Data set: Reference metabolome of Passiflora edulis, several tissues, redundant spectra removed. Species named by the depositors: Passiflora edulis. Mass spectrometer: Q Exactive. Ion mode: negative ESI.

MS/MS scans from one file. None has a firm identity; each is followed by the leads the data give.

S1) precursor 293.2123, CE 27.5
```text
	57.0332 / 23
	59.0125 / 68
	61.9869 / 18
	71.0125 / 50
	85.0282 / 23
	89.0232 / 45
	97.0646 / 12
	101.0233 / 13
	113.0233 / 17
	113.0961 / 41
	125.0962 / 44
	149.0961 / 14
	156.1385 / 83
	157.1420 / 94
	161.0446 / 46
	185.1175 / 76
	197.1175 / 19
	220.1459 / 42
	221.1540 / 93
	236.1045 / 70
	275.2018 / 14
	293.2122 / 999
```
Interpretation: Ion formula C18H29O3-; adduct and structure open.

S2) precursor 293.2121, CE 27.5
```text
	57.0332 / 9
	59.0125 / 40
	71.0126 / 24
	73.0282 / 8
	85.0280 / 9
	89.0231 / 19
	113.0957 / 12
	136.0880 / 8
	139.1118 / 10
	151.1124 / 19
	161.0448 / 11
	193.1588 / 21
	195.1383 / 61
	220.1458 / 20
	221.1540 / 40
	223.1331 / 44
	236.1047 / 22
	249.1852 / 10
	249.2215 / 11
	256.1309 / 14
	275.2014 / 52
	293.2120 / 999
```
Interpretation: Losses from the precursor: H2O to 275.2014.

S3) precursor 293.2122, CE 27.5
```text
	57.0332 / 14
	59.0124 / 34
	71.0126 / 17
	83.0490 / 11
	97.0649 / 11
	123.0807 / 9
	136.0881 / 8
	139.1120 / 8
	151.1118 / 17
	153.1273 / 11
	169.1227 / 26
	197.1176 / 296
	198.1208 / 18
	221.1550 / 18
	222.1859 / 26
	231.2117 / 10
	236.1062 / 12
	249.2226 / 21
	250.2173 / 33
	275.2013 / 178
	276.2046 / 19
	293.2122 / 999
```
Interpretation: Ion formula probably C18H29O3-. This spectrum alone may not be enough to confirm it.

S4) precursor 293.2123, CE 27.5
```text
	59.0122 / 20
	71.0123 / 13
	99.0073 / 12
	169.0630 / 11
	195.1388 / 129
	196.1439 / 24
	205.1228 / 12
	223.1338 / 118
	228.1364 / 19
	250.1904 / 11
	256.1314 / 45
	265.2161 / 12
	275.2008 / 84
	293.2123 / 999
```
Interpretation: Ion formula probably C18H29O3-. This spectrum alone may not be enough to confirm it.
Fragment ions: m/z 195.1388 C12H19O2- | m/z 223.1338 C13H19O3- | m/z 293.2123 precursor

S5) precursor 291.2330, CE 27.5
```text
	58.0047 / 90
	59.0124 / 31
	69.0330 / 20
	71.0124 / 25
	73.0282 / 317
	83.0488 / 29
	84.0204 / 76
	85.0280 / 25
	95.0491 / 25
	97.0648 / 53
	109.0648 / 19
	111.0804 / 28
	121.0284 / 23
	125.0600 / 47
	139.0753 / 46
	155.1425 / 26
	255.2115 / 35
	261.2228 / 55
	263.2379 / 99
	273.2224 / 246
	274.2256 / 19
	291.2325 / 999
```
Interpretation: Losses from the precursor: H2O to 273.2224, CO to 263.2379, CH2O to 261.2228, 2 H2O to 255.2115.

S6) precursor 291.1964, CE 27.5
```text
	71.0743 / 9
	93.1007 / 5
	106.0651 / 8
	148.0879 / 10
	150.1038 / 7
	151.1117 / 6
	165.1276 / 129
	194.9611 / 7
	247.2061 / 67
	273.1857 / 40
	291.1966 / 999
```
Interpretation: Ion formula probably C18H27O3-. This spectrum alone may not be enough to confirm it.

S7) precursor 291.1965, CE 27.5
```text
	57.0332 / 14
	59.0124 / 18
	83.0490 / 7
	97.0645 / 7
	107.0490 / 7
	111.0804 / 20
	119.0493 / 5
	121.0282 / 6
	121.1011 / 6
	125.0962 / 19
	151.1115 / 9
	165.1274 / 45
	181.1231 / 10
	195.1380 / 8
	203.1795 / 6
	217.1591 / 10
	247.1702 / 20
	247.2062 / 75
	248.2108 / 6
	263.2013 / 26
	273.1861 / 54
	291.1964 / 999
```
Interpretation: Ion formula C18H27O3-; adduct and structure open.

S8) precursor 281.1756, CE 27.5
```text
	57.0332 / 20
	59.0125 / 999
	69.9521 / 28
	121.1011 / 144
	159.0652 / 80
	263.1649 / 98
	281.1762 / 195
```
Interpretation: Ion formula C16H25O4-; adduct and structure open.

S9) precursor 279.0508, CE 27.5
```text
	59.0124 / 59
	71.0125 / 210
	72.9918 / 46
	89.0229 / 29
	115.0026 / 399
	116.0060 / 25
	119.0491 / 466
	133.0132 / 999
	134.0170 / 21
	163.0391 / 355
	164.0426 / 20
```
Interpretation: Ion formula probably C13H11O7-. This spectrum alone may not be enough to confirm it.

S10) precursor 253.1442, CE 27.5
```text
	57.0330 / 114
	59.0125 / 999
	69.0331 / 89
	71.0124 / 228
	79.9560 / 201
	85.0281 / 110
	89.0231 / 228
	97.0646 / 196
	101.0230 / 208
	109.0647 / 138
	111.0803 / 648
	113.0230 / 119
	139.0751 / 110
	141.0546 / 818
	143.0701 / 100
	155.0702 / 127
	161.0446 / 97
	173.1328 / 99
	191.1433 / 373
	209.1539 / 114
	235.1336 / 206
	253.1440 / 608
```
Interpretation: Losses from the precursor: H2O to 235.1336, CO2 to 209.1539.

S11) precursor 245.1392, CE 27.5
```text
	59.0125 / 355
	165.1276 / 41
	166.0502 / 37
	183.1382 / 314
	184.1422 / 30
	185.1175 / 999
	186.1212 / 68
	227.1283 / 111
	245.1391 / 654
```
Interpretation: Ion formula probably C12H21O5-. This spectrum alone may not be enough to confirm it.

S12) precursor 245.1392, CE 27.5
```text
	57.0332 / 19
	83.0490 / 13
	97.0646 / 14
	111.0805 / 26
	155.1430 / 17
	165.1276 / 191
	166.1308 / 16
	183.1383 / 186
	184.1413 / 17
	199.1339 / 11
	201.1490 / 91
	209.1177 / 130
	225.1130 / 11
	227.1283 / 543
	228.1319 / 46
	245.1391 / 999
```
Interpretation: Ion formula probably C12H21O5-. This spectrum alone may not be enough to confirm it.

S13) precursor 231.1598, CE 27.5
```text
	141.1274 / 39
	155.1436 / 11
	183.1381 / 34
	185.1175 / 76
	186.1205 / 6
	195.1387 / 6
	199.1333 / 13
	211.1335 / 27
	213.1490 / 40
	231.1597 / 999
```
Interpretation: Losses from the precursor: H2O to 213.1490, CH4O to 199.1333, C2H6O to 185.1175.

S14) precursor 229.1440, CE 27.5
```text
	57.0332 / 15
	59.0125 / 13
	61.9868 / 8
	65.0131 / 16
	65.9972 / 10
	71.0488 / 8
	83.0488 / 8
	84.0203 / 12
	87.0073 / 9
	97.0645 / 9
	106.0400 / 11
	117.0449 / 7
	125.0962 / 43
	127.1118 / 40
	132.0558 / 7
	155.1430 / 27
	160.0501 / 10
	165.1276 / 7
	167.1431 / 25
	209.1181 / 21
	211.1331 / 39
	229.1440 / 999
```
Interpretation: Losses from the precursor: H2O to 211.1331, CH2O2 + H2O to 165.1276, C2H2O3 to 155.1430.

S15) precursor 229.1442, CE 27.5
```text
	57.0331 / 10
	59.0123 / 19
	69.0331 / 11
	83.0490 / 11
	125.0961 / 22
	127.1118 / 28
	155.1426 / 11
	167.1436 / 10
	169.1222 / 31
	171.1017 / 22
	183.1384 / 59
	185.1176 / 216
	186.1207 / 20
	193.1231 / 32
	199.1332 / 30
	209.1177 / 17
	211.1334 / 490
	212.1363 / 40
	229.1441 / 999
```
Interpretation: Losses from the precursor: H2O to 211.1334, CH2O2 to 183.1384.

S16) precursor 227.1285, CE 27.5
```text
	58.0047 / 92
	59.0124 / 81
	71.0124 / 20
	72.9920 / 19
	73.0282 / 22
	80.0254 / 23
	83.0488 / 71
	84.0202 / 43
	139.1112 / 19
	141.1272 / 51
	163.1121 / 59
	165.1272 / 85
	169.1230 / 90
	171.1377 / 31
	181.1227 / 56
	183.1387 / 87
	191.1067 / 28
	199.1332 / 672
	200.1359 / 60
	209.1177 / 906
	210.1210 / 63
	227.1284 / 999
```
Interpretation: Ion formula probably C12H19O4-. This spectrum alone may not be enough to confirm it.

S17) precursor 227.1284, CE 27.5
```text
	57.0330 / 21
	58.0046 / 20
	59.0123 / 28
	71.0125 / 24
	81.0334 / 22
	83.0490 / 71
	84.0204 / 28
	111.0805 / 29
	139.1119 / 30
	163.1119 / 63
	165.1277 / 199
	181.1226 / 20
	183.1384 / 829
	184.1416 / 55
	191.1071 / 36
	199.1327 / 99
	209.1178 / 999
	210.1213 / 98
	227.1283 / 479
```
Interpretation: Ion formula probably C12H19O4-. This spectrum alone may not be enough to confirm it.

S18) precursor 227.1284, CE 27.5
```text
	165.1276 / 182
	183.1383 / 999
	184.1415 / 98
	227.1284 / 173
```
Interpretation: Ion formula probably C12H19O4-. This spectrum alone may not be enough to confirm it.

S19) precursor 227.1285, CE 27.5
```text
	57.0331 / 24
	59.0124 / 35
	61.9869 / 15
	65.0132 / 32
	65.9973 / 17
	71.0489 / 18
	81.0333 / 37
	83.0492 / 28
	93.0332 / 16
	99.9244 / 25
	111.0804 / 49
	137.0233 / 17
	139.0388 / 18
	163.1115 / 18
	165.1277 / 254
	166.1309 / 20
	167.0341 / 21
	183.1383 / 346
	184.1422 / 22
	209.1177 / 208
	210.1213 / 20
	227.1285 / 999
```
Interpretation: Ion formula probably C12H19O4-. This spectrum alone may not be enough to confirm it.

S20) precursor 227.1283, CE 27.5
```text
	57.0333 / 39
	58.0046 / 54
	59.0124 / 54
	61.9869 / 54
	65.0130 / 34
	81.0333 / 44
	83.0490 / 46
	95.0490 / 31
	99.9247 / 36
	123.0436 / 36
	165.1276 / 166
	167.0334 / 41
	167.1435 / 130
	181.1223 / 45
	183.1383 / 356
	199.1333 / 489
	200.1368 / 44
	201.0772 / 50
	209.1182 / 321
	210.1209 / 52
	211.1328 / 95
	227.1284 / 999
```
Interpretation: Losses from the precursor: H2O to 209.1182, CO to 199.1333, CO2 to 183.1383.

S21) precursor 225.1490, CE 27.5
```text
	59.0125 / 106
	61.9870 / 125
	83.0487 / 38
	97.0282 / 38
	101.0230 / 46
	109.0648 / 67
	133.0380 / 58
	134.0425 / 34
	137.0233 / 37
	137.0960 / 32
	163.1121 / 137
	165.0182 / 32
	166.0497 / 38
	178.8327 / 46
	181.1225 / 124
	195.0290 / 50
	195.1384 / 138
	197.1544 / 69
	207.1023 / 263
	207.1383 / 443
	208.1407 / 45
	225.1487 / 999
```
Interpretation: Losses from the precursor: H2O to 207.1383, CO to 197.1544, CH2O to 195.1384.

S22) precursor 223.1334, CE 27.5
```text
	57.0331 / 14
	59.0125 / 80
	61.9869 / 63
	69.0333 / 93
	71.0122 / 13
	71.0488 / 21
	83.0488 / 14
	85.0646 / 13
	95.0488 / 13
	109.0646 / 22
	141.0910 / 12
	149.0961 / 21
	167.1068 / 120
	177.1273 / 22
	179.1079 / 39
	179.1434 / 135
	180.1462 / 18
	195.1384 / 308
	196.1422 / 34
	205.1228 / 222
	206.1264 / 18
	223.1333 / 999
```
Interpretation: Losses from the precursor: H2O to 205.1228, CO to 195.1384, CO2 to 179.1434.
